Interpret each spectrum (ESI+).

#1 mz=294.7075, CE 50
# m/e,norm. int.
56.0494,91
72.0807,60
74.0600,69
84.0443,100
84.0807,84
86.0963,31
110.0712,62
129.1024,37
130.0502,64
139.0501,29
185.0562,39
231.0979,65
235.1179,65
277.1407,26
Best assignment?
By mass alone: 86.0963 C5H12N+, 84.0807 C5H10N+, 84.0443 C4H6NO+, 74.0600 C3H8NO+, 72.0807 C4H10N+, 56.0494 C3H6N+. The spectrum may be mixed. Eluted at 706 s.

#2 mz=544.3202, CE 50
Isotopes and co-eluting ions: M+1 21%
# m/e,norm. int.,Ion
70.0652,100,C4H8N+
84.0446,39,C4H6NO+
86.0963,63,C5H12N+
100.9610,11,
101.0711,21,C4H9N2O+
105.0933,11,
116.0706,16,C5H10NO2+
158.0927,18,C6H12N3O2+
175.1192,31,C6H15N4O2+
182.9586,13,
536.4230,13,
544.3230,54,precursor
Best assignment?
Likely formula C22H41N9O7 ([M+H]+, ion C22H42N9O7+). Eluted at 706 s.

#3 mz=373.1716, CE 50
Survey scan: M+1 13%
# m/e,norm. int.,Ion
70.0651,18,C4H8N+
84.0445,25,C4H6NO+
84.0807,100,C5H10N+
129.1026,28,C6H13N2O+
130.0866,18,C6H12NO2+
139.0510,18,C6H7N2O2+
139.0871,13,C7H11N2O+
147.1128,12,C6H15N2O2+
181.0609,9,C8H9N2O3+ (loss of C7H16N2O4)
209.0555,15,C9H9N2O4+ (loss of C6H16N2O3)
209.0918,7,C10H13N2O3+ (loss of C5H12N2O4)
373.1745,14,precursor
Which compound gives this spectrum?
Tentatively Glu-Asp-Lys, NCCCCC(NC(=O)C(CC(=O)O)NC(=O)C(N)CCC(=O)O)C(=O)O or a related isomer (C15H26N4O8, [M+H-H2O]+). Eluted at 707 s.
Ranked candidates: Glu-Asp-Lys, NCCCCC(NC(=O)C(CC(=O)O)NC(=O)C(N)CCC(=O)O)C(=O)O as [M+H-H2O]+, p=0.22 | PyroGlu-Asp-Lys, NCCCCC(NC(=O)C(CC(=O)O)NC(=O)C1CCC(=O)N1)C(=O)O as [M+H]+, p=0.20 | something else, p=0.58

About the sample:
Organism: Escherichia coli
Mass spectrometer: Thermo Orbitrap Exploris 240
Dose: 4x MIC
Strain: clinical isolate
Material: culture supernatant
Time: 4 h
Study: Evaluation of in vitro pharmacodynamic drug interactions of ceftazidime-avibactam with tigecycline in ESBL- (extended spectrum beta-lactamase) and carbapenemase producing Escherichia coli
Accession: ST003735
